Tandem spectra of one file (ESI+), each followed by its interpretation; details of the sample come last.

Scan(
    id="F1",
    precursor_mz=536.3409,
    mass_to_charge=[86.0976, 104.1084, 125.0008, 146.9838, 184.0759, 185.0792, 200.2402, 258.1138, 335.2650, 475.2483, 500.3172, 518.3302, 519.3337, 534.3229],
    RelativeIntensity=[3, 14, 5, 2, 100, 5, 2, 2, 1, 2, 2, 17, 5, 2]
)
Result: Likely formula C26H50NO8P ([M+H]+, ion C26H51NO8P+). Class: Glycerophospholipids. Retention time: 5.4 min.
Fragment ions: 184.0759: C12H10NO+ | 125.0008: C2H6O4P+ | 104.1084: C5H14NO+

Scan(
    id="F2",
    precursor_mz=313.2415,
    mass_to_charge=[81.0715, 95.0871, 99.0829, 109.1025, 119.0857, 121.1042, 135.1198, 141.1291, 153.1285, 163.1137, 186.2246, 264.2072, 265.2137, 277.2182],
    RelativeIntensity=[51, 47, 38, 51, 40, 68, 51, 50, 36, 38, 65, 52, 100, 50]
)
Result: Mass differences fit 2 H2O to 277.2182. By mass alone: 109.1025 C8H13+, 95.0871 C7H11+. Retention time: 5.4 min.

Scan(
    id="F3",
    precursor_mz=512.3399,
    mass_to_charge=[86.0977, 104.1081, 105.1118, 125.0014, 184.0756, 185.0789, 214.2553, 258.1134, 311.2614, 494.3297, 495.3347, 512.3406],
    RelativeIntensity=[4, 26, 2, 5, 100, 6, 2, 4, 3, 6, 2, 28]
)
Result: A weak lead: LPC 16:0;O, C24H50NO8P, [M+H]+. Retention time: 5.5 min.
Fragment ions: 512.3406: C24H51NO8P+ (precursor) | 184.0756: C12H10NO+ | 125.0014: C2H6O4P+ | 104.1081: C5H14NO+ | 86.0977: C5H12N+

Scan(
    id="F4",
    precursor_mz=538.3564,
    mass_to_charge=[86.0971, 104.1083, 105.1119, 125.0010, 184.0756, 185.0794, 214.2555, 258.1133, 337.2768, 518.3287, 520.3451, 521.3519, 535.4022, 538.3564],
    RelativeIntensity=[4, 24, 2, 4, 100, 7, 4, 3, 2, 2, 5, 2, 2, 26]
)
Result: Probably LPC 18:1;O, C26H52NO8P, as [M+H]+. Retention time: 5.5 min.
Fragment ions: 538.3564: C26H53NO8P+ (precursor) | 520.3451: C26H51NO7P+ (H2O lost) | 184.0756: C12H10NO+ | 104.1083: C5H14NO+

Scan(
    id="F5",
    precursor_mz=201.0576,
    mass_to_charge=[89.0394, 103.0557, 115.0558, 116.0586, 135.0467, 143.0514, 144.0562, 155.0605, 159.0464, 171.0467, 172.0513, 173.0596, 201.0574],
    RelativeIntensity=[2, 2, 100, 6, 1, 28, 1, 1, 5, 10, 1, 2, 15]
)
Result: Mass differences fit CH2O to 171.0467, C3H2O3 to 115.0558. Candidate ion formulas, none certain: C9H13O3S+, score 0.70. If right, neutral C9H12O3S, [M+H]+. Under C9H13O3S+: main product ions: 171.0467 C8H11O2S+, 159.0464 C7H11O2S+, 143.0514 C7H11OS+, 115.0558 C9H7+. Retention time: 5.7 min.

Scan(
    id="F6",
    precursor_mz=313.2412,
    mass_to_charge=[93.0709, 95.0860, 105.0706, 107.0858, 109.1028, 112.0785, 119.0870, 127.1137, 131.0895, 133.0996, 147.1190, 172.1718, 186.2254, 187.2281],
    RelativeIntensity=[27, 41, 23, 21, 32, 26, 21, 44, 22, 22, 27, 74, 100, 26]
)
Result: By mass alone: 109.1028 C8H13+, 107.0858 C8H11+, 105.0706 C8H9+, 95.0860 C7H11+, 93.0709 C7H9+. Retention time: 5.7 min.

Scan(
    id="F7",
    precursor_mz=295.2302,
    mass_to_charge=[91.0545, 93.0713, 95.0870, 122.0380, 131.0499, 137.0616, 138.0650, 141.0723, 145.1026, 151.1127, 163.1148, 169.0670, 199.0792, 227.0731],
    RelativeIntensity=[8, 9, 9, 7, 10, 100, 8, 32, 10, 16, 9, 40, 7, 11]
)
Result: Composition C18H31O3+; not identified further. A better scan would help confirm this. Much of the strong signal is not assigned to this ion. Retention time: 5.7 min.

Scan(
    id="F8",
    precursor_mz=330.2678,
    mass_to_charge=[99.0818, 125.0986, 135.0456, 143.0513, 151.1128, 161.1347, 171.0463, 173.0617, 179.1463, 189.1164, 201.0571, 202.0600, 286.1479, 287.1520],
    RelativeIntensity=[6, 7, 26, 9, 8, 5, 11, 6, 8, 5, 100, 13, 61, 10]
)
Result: Best ion formula, uncertain: C18H36NO4+. A better scan would help confirm this. Much of the strong signal is not assigned to this ion. Retention time: 5.7 min.

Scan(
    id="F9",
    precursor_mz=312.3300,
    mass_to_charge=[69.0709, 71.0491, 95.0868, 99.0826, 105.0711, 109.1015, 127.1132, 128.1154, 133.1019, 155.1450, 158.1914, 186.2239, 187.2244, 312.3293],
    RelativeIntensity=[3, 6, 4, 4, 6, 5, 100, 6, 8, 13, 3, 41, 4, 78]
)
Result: By mass alone: 127.1132 C8H15O+, 105.0711 C8H9+. Retention time: 5.8 min.

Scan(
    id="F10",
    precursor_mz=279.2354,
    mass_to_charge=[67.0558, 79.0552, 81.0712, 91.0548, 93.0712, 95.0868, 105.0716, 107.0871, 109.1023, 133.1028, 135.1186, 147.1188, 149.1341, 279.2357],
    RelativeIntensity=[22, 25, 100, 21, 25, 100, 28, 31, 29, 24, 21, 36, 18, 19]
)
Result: Probably FA 18:3, C18H30O2, as [M+H]+. Retention time: 5.9 min.
Fragment ions: 149.1341: C11H17+ | 133.1028: C10H13+ | 109.1023: C8H13+ | 107.0871: C8H11+ | 95.0868: C7H11+ | 93.0712: C7H9+ | 91.0548: C7H7+ | 81.0712: C6H9+ | 79.0552: C6H7+ | 67.0558: C5H7+

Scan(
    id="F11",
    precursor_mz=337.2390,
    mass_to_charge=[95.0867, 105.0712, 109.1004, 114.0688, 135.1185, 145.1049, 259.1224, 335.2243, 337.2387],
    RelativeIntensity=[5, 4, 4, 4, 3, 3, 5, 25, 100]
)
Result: Composition C20H33O4+; not identified further. A better scan would help confirm this. Retention time: 5.9 min.

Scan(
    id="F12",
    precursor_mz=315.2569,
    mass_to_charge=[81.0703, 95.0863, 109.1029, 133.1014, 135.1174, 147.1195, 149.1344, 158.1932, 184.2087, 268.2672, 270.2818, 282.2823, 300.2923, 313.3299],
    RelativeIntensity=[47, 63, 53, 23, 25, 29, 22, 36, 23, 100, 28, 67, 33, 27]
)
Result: By mass alone: 95.0863 C7H11+, 81.0703 C6H9+. Retention time: 5.9 min.

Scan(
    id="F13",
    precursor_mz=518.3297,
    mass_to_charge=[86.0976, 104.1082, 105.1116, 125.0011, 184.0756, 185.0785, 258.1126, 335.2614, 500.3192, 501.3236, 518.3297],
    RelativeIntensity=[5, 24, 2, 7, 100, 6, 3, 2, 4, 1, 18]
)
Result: Likely formula C26H48NO7P ([M+H]+, ion C26H49NO7P+). Class: Glycerophospholipids. Retention time: 6.1 min.
Fragment ions: 518.3297: C26H49NO7P+ (precursor) | 184.0756: C12H10NO+ | 125.0011: C2H6O4P+ | 104.1082: C5H14NO+ | 86.0976: C5H12N+

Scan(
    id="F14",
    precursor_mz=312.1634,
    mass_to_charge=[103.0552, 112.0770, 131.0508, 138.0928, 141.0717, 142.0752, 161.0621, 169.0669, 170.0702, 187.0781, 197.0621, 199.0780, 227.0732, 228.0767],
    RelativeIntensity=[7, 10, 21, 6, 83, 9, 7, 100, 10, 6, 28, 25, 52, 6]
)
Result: Best ion formula, uncertain: C16H26NO3S+. Retention time: 6.2 min.
Fragment ions: 227.0732: C11H15O3S+ (C5H11N lost) | 199.0780: C10H15O2S+ | 197.0621: C10H13O2S+ | 187.0781: C9H15O2S+ | 169.0669: C9H13OS+ | 161.0621: C7H13O2S+ | 138.0928: C8H12NO+ | 112.0770: C6H10NO+ | 103.0552: C8H7+

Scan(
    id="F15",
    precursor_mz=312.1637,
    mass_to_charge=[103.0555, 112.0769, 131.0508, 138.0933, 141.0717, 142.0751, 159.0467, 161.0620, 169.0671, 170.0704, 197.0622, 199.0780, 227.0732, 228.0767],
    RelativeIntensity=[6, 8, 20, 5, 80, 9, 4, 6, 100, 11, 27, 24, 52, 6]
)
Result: Best ion formula, uncertain: C16H26NO3S+. Retention time: 6.2 min.
Fragment ions: 227.0732: C11H15O3S+ (C5H11N lost) | 199.0780: C10H15O2S+ | 197.0622: C10H13O2S+ | 169.0671: C9H13OS+ | 161.0620: C7H13O2S+ | 159.0467: C7H11O2S+ | 131.0508: C9H7O+ | 112.0769: C6H10NO+ | 103.0555: C8H7+

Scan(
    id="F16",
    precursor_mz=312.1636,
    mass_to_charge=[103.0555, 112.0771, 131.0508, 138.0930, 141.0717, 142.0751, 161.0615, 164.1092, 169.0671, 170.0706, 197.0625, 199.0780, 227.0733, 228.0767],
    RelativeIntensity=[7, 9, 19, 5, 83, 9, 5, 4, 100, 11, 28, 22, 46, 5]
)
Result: Best ion formula, uncertain: C16H26NO3S+. Retention time: 6.2 min.
Fragment ions: 227.0733: C11H15O3S+ (C5H11N lost) | 199.0780: C10H15O2S+ | 197.0625: C10H13O2S+ | 169.0671: C9H13OS+ | 164.1092: C7H18NOS+ | 138.0930: C8H12NO+ | 131.0508: C9H7O+ | 112.0771: C6H10NO+ | 103.0555: C8H7+

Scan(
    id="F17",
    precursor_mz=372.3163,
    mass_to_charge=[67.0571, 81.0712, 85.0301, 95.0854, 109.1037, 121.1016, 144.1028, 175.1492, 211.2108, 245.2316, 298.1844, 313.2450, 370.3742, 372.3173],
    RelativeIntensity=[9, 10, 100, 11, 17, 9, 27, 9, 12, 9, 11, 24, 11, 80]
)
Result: Mass differences fit C3H9N to 313.2450. By mass alone: 121.1016 C9H13+, 81.0712 C6H9+. Retention time: 6.3 min.

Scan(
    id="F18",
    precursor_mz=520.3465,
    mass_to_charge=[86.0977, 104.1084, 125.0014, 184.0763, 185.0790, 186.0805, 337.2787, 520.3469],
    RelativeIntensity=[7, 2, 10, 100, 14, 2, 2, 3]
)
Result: Probably LPC 18:2, C26H50NO7P, as [M+H]+. Retention time: 6.3 min.
Fragment ions: 184.0763: C12H10NO+ | 125.0014: C2H6O4P+ | 86.0977: C5H12N+

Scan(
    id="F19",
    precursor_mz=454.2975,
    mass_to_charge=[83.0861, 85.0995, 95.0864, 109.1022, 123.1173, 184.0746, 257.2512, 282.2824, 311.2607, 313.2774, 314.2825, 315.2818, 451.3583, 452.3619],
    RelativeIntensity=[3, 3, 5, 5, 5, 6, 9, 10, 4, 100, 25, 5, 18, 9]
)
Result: Composition C21H45NO7P+; not identified further. A better scan would help confirm this. Much of the strong signal is not assigned to this ion. Retention time: 6.5 min.

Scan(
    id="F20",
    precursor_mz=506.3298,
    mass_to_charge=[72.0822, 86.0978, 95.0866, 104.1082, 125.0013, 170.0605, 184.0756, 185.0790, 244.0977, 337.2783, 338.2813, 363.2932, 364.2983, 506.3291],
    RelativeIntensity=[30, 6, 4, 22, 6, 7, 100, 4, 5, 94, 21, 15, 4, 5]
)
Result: Likely formula C25H48NO7P ([M+H]+, ion C25H49NO7P+). Class: Glycerophospholipids. A better scan would help confirm this. Retention time: 6.5 min.
Structure candidates for C25H48NO7P [M+H]+, most likely first: CCCCCC=CCC=CCCCCCCCC(=O)OCC(O)COP(=O)(O)OCCN(C)C (in silico): 0.16 | CCCCCC=CCC=CCCCCCCCC(=O)OC(CO)COP(=O)(O)OCCN(C)C: 0.06 | none of these: 0.78
Fragment ions: 506.3291: C25H49NO7P+ (precursor) | 363.2932: C23H39O3+ | 244.0977: C14H14NO3+ | 184.0756: C12H10NO+ | 170.0605: C11H8NO+ | 125.0013: C2H6O4P+ | 104.1082: C5H14NO+ | 95.0866: C7H11+ | 86.0978: C5H12N+ | 72.0822: C4H10N+

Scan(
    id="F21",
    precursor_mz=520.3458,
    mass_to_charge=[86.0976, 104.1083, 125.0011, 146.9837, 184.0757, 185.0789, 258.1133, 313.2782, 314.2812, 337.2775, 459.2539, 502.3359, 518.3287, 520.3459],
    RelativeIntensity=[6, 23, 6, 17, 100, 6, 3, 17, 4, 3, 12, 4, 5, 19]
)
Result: Likely formula C26H50NO7P ([M+H]+, ion C26H51NO7P+). Class: Glycerophospholipids. Retention time: 6.5 min.
Fragment ions: 520.3459: C26H51NO7P+ (precursor) | 184.0757: C12H10NO+ | 146.9837: C4H4O4P+ | 125.0011: C2H6O4P+ | 104.1083: C5H14NO+ | 86.0976: C5H12N+

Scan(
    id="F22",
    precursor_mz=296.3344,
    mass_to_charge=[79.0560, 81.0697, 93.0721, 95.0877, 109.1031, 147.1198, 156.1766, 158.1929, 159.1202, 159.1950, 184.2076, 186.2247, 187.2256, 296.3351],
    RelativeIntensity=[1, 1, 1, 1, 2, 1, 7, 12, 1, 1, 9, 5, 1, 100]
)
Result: Unknown. Retention time: 6.5 min.

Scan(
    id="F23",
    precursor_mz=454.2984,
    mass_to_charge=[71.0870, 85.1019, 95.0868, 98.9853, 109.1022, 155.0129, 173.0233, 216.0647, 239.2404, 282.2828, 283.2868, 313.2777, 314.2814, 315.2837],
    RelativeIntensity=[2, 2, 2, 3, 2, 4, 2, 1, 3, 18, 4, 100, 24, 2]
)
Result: Composition C21H45NO7P+; not identified further. Much of the strong signal is not assigned to this ion. Retention time: 6.6 min.

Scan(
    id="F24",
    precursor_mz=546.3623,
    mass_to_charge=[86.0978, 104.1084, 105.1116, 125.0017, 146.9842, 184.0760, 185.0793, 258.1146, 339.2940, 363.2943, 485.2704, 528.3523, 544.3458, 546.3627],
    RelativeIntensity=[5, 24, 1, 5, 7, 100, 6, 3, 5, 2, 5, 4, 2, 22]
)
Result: Probably LPC 20:3, C28H52NO7P, as [M+H]+. Retention time: 6.7 min.
Fragment ions: 546.3627: C28H53NO7P+ (precursor) | 184.0760: C12H10NO+ | 146.9842: C4H4O4P+ | 104.1084: C5H14NO+ | 86.0978: C5H12N+

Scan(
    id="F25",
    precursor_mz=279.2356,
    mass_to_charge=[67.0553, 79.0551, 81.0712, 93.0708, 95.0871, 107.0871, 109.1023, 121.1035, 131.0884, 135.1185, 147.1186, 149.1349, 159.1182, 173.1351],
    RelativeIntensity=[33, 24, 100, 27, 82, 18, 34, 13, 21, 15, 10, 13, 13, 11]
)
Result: Probably FA 18:3, C18H30O2, as [M+H]+. Retention time: 6.7 min.
Fragment ions: 109.1023: C8H13+ | 107.0871: C8H11+ | 95.0871: C7H11+ | 93.0708: C7H9+ | 81.0712: C6H9+ | 79.0551: C6H7+ | 67.0553: C5H7+

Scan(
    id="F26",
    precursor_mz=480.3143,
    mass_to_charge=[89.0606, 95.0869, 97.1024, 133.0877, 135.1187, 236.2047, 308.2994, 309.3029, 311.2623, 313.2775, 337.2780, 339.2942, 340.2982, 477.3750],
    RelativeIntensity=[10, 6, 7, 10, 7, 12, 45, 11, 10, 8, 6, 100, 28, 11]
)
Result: A weak lead: LPE 18:1, C23H46NO7P, [M+H]+. Much of the strong signal is not assigned to this ion. Retention time: 6.7 min.

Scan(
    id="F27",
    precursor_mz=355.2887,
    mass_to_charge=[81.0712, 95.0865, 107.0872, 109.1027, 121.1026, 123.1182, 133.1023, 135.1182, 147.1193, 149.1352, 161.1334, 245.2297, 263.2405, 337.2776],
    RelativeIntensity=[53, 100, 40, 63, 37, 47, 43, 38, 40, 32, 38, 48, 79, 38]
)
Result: Likely formula C21H38O4 ([M+H]+, ion C21H39O4+). Retention time: 6.7 min.
Fragment ions: 161.1334: C12H17+ | 135.1182: C10H15+ | 133.1023: C10H13+ | 123.1182: C9H15+ | 121.1026: C9H13+ | 109.1027: C8H13+ | 95.0865: C7H11+ | 81.0712: C6H9+

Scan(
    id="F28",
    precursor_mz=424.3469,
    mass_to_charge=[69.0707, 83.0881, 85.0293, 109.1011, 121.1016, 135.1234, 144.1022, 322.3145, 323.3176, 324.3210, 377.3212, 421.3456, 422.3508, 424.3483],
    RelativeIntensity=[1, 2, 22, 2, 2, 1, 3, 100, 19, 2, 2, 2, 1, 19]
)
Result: Best ion formula, uncertain: C25H46NO4+. A better scan would help confirm this. Much of the strong signal is not assigned to this ion. Retention time: 6.7 min.

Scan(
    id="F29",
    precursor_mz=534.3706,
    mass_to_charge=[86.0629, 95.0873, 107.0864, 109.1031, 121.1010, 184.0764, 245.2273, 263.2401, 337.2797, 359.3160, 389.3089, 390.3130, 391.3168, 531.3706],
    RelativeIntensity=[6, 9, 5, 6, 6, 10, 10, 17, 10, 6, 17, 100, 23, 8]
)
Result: By mass alone: 107.0864 C8H11+. Retention time: 6.8 min.

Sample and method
Source given for the study: food metagenome
Acquired on: maXis
Preparation in this study: Foods extracted in ethanol; C18 reversed-phase UHPLC on a Bruker maXis Impact, positive polarity LC-MS/MS.
This injection: extract: ethanol; material: food; method: C18 RP-UHPLC, positive mode, maXis Impact; dose: 1x dilution
Study: FOOD Project - Plate 1
Keywords: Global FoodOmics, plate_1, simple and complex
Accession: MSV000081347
